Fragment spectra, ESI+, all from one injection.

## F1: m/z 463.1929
strong (>30%): 463.192 [C22H32NaO9+ precursor]
medium (5-30%): 347.110 [C16H20NaO7+]
weak (<5%): 105.035 [C7H5O+] 105.070 [C8H9+] 121.101 [C9H13+] 125.097 [C8H13O+] 149.059 149.091 215.022 [C8H7O7+] 227.132 233.079 [C11H14NaO4+] 271.113 [C11H20NaO6+] 341.157 348.109 443.266 461.197 461.248 461.291
Interpretation: Likely formula C22H32O9 ([M+Na]+, ion C22H32NaO9+). Elutes at 5.3 min.

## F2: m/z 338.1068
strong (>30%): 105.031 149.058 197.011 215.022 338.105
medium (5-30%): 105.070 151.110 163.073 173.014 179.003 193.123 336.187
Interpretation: Tentative composition C18H18NaO5+. The selected precursor is its M+1 isotope peak. Elutes at 5.3 min.

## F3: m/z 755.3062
strong (>30%): 695.285 [C32H48NaO15+ (C2H4O2 lost)] 755.306 [C34H52NaO17+ precursor]
medium (5-30%): 253.158 313.178 515.223 [C26H36NaO9+] 575.245 [C28H40NaO11+] 635.263 636.266 696.288
weak (<5%): 95.050 117.069 143.071 169.098 195.116 196.118 211.146 254.160 314.182 373.200 395.179 455.202 [C24H32NaO7+] 516.230 576.246 637.268 695.157 697.293 698.291
Interpretation: Tentative composition C34H52NaO17+. Elutes at 5.5 min.

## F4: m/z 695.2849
strong (>30%): 635.264 [C30H44NaO13+ (C2H4O2 lost)] 695.285 [C32H48NaO15+ precursor]
medium (5-30%): 169.099 253.157 313.178 351.208 353.198 365.140 371.205 379.206 381.216 395.186 409.158 [C13H29O14+] 515.219 [C24H35O12+] 575.245 576.246 636.268
weak (<5%): 133.087 [C6H13O3+] 167.083 227.127 245.061 254.158 337.102 351.173 369.192 381.123 383.148 [C20H24NaO6+] 383.202 [C18H32NaO7+] 387.176 [C20H28NaO6+] 389.225 455.194 516.238 577.246 693.274 693.328 693.377
Interpretation: Tentative composition C32H48NaO15+. Elutes at 5.5 min.

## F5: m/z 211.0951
strong (>30%): 105.033 [C7H5O+ benzoyl] 149.060 [C9H9O2+ from *CCOC(=O)c1ccccc1]
medium (5-30%): 77.038 [C6H5+ phenyl] 95.048 [C6H7O+]
weak (<5%): 106.037 150.061
Interpretation: Likely 2-(2-Hydroxyethoxy)ethyl benzoate, O=C(OCCOCCO)c1ccccc1 (C11H14O4, [M+H]+). Class: Benzene and substituted derivatives. Elutes at 5.5 min.
Candidates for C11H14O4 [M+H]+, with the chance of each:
2-(2-Hydroxyethoxy)ethyl benzoate, O=C(OCCOCCO)c1ccccc1 (0.75)
none of these (0.25)

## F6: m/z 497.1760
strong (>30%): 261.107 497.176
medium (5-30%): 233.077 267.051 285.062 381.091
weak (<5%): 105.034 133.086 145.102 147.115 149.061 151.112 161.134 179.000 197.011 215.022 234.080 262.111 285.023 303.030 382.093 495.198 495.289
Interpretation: Tentative composition C25H30NaO9+. A better scan would help confirm this. Elutes at 5.6 min.

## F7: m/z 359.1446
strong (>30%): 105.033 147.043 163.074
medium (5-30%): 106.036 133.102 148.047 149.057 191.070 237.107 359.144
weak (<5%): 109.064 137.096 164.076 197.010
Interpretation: Candidate ion formulas, none certain: C15H23N2O8+ 0.10. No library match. Elutes at 5.6 min.

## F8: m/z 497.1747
strong (>30%): 261.108 497.176 [C25H30NaO9+ precursor]
medium (5-30%): 105.032 129.052 [C4H10NaO3+] 277.067 [C12H14NaO6+] 285.063 [C12H13O8+]
weak (<5%): 131.086 [C10H11+] 133.082 135.080 137.096 139.074 [C6H12NaO2+] 149.057 [C7H10NaO2+] 155.106 160.989 163.073 [C8H12NaO2+] 173.099 197.011 [C8H5O6+] 209.116 215.019 233.075 245.136 249.048 259.094 [C13H16NaO4+] 262.110 267.054 [C12H11O7+] 278.069 283.172 [C19H23O2+] 303.028 369.191 381.093 [C19H18NaO7+] 495.195 495.254 495.285
Interpretation: Likely formula C25H30O9 ([M+Na]+, ion C25H30NaO9+). Class: Benzene and substituted derivatives. A better scan would help confirm this. Elutes at 5.6 min.

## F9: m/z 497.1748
strong (>30%): 497.175 [C25H30NaO9+ precursor]
medium (5-30%): 233.077 [C11H14NaO4+] 261.107 381.093 [C19H18NaO7+]
weak (<5%): 95.047 105.033 119.086 [C9H11+] 123.116 133.086 [C6H13O3+] 137.094 [C7H14NaO+] 147.122 149.061 [C9H9O2+] 150.063 153.091 157.084 [C6H14NaO3+] 165.092 [C10H13O2+] 178.999 197.011 [C8H5O6+] 215.022 234.080 237.066 262.110 267.054 [C12H11O7+] 285.060 303.022 305.098 [C14H18NaO6+] 306.099 369.195 375.141 381.039 382.098 495.286
Interpretation: Likely formula C25H30O9 ([M+Na]+, ion C25H30NaO9+). Elutes at 5.6 min.

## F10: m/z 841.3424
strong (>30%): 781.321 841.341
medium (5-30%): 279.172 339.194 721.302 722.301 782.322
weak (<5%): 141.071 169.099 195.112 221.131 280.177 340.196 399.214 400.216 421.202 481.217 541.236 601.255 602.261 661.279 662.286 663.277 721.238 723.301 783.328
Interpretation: Neutral losses: C2H4O2 to 781.321, C6H12O6 to 661.279. No formula scored well. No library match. Elutes at 5.7 min.

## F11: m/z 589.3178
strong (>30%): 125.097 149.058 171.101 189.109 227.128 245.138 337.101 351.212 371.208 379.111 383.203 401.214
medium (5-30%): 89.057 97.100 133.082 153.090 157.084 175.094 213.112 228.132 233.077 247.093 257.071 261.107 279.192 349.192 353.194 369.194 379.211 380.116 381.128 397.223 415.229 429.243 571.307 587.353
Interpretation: Tentative composition C29H49O12+. A better scan would help confirm this. Elutes at 5.7 min.

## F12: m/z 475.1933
strong (>30%): 149.059 [C9H9O2+]
medium (5-30%): 105.033 [C7H5O+] 149.025 [C8H5O3+] 150.062 163.074 [C10H11O2+] 193.086 [C11H13O3+] 257.099 [C19H13O+] 261.110 [C15H17O4+] 355.169 361.123 415.181 [C23H27O7+ (C2H4O2 lost)]
weak (<5%): 161.035 164.078 193.049 215.022 233.078 262.111 356.171 429.337 473.249 473.305
Interpretation: Likely formula C25H30O9 ([M+H]+, ion C25H31O9+). Another ion of the same compound would help confirm this. Elutes at 5.7 min.

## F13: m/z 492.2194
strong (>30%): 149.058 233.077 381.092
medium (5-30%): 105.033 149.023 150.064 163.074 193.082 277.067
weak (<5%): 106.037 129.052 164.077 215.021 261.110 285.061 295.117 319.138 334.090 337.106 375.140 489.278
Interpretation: Tentative composition C25H34NO9+. Another ion of the same compound would help confirm this. Some main peaks are unassigned, so the spectrum may be mixed. Elutes at 5.7 min.

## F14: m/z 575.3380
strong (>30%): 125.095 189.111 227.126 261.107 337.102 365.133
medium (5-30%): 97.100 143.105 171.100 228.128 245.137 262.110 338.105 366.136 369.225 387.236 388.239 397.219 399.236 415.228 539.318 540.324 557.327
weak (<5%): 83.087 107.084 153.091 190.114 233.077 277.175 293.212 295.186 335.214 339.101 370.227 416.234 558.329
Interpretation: Tentative composition C29H51O11+. Some main peaks are unassigned, so the spectrum may be mixed. Elutes at 5.7 min.

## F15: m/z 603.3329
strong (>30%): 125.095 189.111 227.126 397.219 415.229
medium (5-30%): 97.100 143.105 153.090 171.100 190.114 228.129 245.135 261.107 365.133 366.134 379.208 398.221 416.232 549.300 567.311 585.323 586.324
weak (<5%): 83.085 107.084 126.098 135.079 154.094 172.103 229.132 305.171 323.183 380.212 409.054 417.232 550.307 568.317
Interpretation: Tentative composition C30H51O12+. Another ion of the same compound would help confirm this. Elutes at 5.8 min.

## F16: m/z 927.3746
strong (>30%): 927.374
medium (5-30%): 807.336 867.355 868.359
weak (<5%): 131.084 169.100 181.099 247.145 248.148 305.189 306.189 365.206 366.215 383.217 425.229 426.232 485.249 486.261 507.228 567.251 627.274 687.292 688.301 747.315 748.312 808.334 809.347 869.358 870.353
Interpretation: Neutral losses: C2H4O2 to 867.355, C6H12O6 to 747.315. No formula scored well. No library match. Elutes at 5.9 min.

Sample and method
Source: Homo sapiens
Instrument: maXis
Preparation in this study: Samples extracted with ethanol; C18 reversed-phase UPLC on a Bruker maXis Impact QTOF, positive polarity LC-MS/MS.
Clinical group: healthy late preterm infant
Method: C18 RP-UPLC maXis Impact positive mode
Material: oral cavity swab
MassIVE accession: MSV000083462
